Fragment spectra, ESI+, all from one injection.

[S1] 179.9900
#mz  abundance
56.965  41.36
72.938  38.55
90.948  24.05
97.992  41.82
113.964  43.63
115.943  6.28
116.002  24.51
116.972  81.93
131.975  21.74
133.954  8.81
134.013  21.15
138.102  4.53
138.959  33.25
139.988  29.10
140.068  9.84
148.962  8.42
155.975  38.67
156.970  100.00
Likely inorganic or metal-containing ion. Estimated probability 0.80. Elutes at 6.2 min.

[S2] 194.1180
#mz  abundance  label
58.066  20.79  C3H8N+
71.952  2.71
107.049  3.69  C7H7O+ (C4H9NO lost)
111.968  2.84
135.044  68.16  C8H7O2+ (C3H9N lost)
136.047  2.90
148.977  2.85
194.118  100.00  precursor
[M]+ of C11H16NO2; best candidate, uncertain: (4-carboxyphenyl)methyl-trimethylazanium, C[N+](C)(C)Cc1ccc(C(=O)O)cc1. Estimated probability 0.58. Elutes at 6.2 min.
Ranked candidates for C11H16NO2 [M]+: (4-carboxyphenyl)methyl-trimethylazanium, C[N+](C)(C)Cc1ccc(C(=O)O)cc1 0.58; (3-carboxyphenyl)methyl-trimethylazanium, C[N+](C)(C)Cc1cccc(C(=O)O)c1 0.06; something else 0.36

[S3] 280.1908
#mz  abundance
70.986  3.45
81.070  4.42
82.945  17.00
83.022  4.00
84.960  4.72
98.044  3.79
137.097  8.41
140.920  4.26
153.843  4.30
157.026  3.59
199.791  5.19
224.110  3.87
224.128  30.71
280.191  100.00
Ion formula probably C16H26NO3+. Elutes at 6.2 min.

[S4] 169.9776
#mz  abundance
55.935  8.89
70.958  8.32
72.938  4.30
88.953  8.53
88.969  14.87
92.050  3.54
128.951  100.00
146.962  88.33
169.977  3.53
Likely inorganic or metal-containing ion. Estimated probability 0.80. Elutes at 6.2 min.

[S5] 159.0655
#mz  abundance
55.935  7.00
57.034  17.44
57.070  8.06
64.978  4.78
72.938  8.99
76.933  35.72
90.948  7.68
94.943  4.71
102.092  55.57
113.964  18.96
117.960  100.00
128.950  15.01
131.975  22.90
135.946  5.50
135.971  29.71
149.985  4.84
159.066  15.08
Ion formula probably C7H11O4+. This scan alone may not settle the call. Some main peaks are unassigned, so the spectrum may be mixed. Elutes at 6.2 min.

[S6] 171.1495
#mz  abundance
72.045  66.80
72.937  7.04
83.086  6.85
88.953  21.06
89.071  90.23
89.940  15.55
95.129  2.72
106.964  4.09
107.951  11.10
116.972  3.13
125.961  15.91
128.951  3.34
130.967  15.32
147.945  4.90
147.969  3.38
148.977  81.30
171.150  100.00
The ion is C9H19N2O+. Elutes at 6.3 min.

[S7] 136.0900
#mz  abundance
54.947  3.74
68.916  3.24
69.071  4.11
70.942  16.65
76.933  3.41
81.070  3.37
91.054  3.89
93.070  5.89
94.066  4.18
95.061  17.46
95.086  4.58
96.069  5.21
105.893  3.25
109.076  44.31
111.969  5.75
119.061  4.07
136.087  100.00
No formula scored well. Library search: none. Elutes at 6.3 min.

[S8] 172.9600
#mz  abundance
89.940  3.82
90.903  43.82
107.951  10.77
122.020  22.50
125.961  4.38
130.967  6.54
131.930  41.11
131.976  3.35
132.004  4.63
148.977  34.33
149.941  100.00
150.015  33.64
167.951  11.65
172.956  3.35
Likely inorganic or metal-containing ion. Estimated probability 0.80. Elutes at 6.3 min.

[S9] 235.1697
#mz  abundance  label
51.905  1.25
57.070  21.02  C4H9+
84.960  3.41
146.866  1.73
179.107  21.34  C11H15O2+ (C4H8 lost)
235.169  100.00  precursor
[M+H]+ of C15H22O2; a weak lead is 3,5-Ditert-butyl-4-hydroxybenzaldehyde, CC(C)(C)c1cc(C=O)cc(C(C)(C)C)c1O or something close to it. Estimated probability 0.52. Elutes at 6.3 min.
Ranked candidates for C15H22O2 [M+H]+: 3,5-Ditert-butyl-4-hydroxybenzaldehyde, CC(C)(C)c1cc(C=O)cc(C(C)(C)C)c1O 0.48; 3,5-Di-tert-butylsalicylaldehyde, CC(C)(C)c1cc(C=O)c(O)c(C(C)(C)C)c1 0.09; something else 0.43

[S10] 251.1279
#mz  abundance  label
57.034  9.30  C3H5O+
57.070  3.59
84.960  3.91
133.065  100.00  C9H9O+
134.068  3.67
139.076  4.85  C8H11O2+
195.139  17.08  C12H19O2+ (C2O2 lost)
251.127  10.27  precursor
Ion formula probably C14H19O4+. Estimated probability 0.51. Elutes at 6.3 min.

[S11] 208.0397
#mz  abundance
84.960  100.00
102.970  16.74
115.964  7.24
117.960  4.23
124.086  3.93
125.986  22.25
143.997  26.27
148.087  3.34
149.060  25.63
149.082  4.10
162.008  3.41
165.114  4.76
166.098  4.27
Likely inorganic or metal-containing ion. Estimated probability 0.80. Elutes at 6.3 min.

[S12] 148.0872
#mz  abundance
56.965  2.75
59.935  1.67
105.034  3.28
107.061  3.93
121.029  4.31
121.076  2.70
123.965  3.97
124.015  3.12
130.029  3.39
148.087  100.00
The ion is C8H10N3+. This scan alone may not settle the call. Elutes at 6.3 min.

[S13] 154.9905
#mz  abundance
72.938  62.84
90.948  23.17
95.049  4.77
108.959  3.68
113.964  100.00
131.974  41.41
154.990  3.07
Likely inorganic or metal-containing ion. Estimated probability 0.80. Elutes at 6.3 min.

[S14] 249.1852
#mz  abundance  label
57.071  21.33  C4H9+ from *C(C)(C)C
84.960  4.75
137.060  8.00  C8H9O2+
192.911  4.01
193.123  71.00  C12H17O2+ from *c1cc(C(C)=O)cc(C(C)(C)C)c1O
194.126  4.23
249.185  100.00  precursor
Likely 3',5'-Bis(tert-butyl)-4'-hydroxyacetophenone, CC(=O)c1cc(C(C)(C)C)c(O)c(C(C)(C)C)c1 (C16H24O2, [M+H]+). Estimated probability 0.75. Elutes at 6.3 min.
Ranked candidates for C16H24O2 [M+H]+: 3',5'-Bis(tert-butyl)-4'-hydroxyacetophenone, CC(=O)c1cc(C(C)(C)C)c(O)c(C(C)(C)C)c1 0.75; 1-(3,5-ditert-butyl-2-hydroxyphenyl)ethanone, CC(=O)c1cc(C(C)(C)C)cc(C(C)(C)C)c1O 0.03; 7-tert-butyl-2,2,8-trimethyl-3,4-dihydrochromen-6-ol, Cc1c2c(cc(O)c1C(C)(C)C)CCC(C)(C)O2 0.03; something else 0.19

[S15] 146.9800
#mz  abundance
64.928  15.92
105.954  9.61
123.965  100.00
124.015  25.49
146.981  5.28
Likely inorganic or metal-containing ion. This scan alone may not settle the call. Estimated probability 0.70. Elutes at 6.4 min.

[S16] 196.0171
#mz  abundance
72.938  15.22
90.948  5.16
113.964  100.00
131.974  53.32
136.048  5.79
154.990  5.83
Likely inorganic or metal-containing ion. Estimated probability 0.80. Elutes at 6.5 min.

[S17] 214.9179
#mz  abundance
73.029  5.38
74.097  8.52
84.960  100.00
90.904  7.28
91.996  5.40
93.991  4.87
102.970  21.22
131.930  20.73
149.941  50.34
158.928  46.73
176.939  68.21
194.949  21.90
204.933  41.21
Likely inorganic or metal-containing ion. Estimated probability 0.80. Elutes at 6.5 min.

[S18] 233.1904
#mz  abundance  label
57.070  3.97  C4H9+
84.960  4.47
157.914  0.79
158.928  1.18
217.159  12.51  C15H21O+ (CH4 lost)
228.960  0.88
233.190  100.00  precursor
Ion C16H25O+, likely [M+H]+ of C16H24O; structure open. This scan alone may not settle the call. Estimated probability 0.85. Elutes at 6.5 min.
Ranked candidates for C16H24O [M+H]+: 1-(3,5-ditert-butylphenyl)ethanone, CC(=O)c1cc(C(C)(C)C)cc(C(C)(C)C)c1 0.15; 2,6-ditert-butyl-4-ethenylphenol, C=Cc1cc(C(C)(C)C)c(O)c(C(C)(C)C)c1 0.11; something else 0.74

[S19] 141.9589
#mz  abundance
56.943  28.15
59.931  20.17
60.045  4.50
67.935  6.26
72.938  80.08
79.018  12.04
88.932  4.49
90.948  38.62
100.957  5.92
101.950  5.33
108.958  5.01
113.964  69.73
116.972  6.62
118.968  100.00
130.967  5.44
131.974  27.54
Likely inorganic or metal-containing ion. Estimated probability 0.80. Elutes at 6.6 min.

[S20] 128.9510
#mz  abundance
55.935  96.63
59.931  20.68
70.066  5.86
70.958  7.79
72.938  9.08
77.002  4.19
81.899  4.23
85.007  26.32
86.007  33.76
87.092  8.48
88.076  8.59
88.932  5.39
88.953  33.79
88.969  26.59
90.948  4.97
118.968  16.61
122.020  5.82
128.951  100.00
Likely inorganic or metal-containing ion. Estimated probability 0.80. Elutes at 6.6 min.

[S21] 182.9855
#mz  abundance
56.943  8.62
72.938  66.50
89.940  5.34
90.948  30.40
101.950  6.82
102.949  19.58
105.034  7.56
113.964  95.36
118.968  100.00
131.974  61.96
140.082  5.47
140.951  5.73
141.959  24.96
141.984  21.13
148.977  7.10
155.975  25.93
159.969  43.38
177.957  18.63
Likely inorganic or metal-containing ion. Estimated probability 0.80. Elutes at 6.6 min.

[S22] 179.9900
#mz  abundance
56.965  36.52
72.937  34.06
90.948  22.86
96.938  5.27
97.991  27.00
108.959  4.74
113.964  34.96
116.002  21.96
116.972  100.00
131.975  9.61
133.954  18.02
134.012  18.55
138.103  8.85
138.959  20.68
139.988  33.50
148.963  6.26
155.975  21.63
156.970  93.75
Likely inorganic or metal-containing ion. Estimated probability 0.80. Elutes at 6.7 min.

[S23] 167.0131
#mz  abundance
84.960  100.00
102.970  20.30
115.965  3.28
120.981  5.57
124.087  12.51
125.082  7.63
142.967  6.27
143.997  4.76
Reads as calcium adduct ion (CaC5H7N2O2+). Estimated probability 0.86. Elutes at 6.7 min.

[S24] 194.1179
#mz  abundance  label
58.066  19.14  C3H8N+
71.952  3.89
107.049  3.21  C7H7O+ (C4H9NO lost)
111.969  2.95
129.979  2.19
135.044  60.79  C8H7O2+ (C3H9N lost)
136.048  2.12
148.977  2.51
194.118  100.00  precursor
[M]+ of C11H16NO2; best candidate, uncertain: (4-carboxyphenyl)methyl-trimethylazanium, C[N+](C)(C)Cc1ccc(C(=O)O)cc1. Estimated probability 0.58. Elutes at 6.7 min.
Ranked candidates for C11H16NO2 [M]+: (4-carboxyphenyl)methyl-trimethylazanium, C[N+](C)(C)Cc1ccc(C(=O)O)cc1 0.58; (3-carboxyphenyl)methyl-trimethylazanium, C[N+](C)(C)Cc1cccc(C(=O)O)c1 0.06; something else 0.36

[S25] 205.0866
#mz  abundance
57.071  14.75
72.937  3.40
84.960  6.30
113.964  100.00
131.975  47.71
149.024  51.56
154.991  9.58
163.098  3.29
The ion is C12H13O3+. This scan alone may not settle the call. Some main peaks are unassigned, so the spectrum may be mixed. Elutes at 6.7 min.

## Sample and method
MS platform: Q Exactive
Run type: blank
Title: SEED - Saliva Dataset
Repository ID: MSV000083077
